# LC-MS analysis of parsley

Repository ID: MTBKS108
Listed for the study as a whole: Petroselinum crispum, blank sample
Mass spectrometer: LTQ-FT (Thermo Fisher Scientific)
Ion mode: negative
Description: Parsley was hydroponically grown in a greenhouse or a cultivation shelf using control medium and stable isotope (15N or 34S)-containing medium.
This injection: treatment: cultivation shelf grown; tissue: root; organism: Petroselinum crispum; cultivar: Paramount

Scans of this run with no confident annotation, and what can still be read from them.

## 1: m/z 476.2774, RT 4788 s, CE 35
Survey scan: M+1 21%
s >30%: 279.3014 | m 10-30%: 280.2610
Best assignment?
Composition C23H43NO7P-; not identified further. This scan alone may not settle the call.

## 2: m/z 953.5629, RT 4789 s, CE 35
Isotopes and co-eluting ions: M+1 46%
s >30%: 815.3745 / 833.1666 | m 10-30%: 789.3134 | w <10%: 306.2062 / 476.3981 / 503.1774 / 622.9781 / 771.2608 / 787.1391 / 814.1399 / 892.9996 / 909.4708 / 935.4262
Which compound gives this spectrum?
Best ion formula, uncertain: C46H87N2O14P2-. This ion alone may not settle the call. Much of the strong signal is not assigned to this ion.

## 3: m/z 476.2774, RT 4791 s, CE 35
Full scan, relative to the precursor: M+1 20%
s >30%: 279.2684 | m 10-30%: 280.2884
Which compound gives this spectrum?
C23H43NO7P-; most likely C23H44NO7P as [M-H]-. No structure assigned. Class: Glycerophospholipids. This scan alone may not settle the call.
Peaks: 279.2684 C19H35O-

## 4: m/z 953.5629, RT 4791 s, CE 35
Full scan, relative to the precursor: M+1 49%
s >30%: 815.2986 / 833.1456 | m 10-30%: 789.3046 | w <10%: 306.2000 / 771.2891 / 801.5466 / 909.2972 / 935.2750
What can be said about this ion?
Best ion formula, uncertain: C46H87N2O14P2-. This ion alone may not settle the call. Much of the strong signal is not assigned to this ion.

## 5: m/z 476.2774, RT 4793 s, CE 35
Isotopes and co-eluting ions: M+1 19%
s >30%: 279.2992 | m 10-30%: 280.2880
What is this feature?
Composition C23H43NO7P-; not identified further. This scan alone may not settle the call.

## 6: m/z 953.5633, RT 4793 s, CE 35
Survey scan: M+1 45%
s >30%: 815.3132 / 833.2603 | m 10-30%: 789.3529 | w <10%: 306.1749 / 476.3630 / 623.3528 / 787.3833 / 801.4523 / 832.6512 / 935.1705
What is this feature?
Best ion formula, uncertain: C46H87N2O14P2-. This ion alone may not settle the call. Much of the strong signal is not assigned to this ion.

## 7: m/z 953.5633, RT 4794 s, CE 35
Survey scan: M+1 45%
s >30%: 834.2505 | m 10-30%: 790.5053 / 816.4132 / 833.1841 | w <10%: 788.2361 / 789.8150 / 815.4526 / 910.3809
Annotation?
Best ion formula, uncertain: C46H87N2O14P2-. This ion alone may not settle the call. Much of the strong signal is not assigned to this ion.

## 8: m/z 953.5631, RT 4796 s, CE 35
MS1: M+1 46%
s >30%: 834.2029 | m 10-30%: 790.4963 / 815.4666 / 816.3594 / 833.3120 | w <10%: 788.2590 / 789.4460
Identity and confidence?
Best ion formula, uncertain: C46H87N2O14P2-. This ion alone may not settle the call. Much of the strong signal is not assigned to this ion.

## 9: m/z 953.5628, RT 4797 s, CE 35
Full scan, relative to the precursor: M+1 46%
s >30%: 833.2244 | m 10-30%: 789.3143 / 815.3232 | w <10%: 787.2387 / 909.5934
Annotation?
Best ion formula, uncertain: C46H87N2O14P2-. This ion alone may not settle the call. Much of the strong signal is not assigned to this ion.

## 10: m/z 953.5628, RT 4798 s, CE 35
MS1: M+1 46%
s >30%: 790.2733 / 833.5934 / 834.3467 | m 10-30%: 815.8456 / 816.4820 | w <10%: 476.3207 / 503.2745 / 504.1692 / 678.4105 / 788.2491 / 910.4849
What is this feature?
Best ion formula, uncertain: C46H87N2O14P2-. This ion alone may not settle the call. Much of the strong signal is not assigned to this ion.

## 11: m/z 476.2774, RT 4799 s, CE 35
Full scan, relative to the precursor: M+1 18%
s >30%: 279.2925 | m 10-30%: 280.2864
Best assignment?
A weak lead: LPE 18:2, C23H44NO7P, [M-H]-. This scan alone may not settle the call.

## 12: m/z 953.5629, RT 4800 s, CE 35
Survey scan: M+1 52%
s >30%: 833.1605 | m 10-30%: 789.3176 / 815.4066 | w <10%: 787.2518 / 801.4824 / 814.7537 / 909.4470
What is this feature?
Best ion formula, uncertain: C46H87N2O14P2-. This ion alone may not settle the call. Much of the strong signal is not assigned to this ion.

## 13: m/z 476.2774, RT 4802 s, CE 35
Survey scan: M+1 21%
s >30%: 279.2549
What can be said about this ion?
Best ion formula, uncertain: C23H43NO7P-. This scan alone may not settle the call.

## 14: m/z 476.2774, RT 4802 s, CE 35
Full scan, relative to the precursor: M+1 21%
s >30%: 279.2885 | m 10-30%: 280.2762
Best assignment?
Best ion formula, uncertain: C23H43NO7P-. This scan alone may not settle the call.

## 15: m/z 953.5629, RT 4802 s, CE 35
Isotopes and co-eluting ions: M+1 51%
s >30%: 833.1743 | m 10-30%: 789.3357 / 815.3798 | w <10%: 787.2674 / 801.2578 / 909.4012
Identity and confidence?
Best ion formula, uncertain: C46H87N2O14P2-. This ion alone may not settle the call. Much of the strong signal is not assigned to this ion.

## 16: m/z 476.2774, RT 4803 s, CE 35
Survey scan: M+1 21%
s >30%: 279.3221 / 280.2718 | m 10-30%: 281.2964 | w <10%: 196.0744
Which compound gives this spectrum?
Best ion formula, uncertain: C23H43NO7P-. This scan alone may not settle the call.
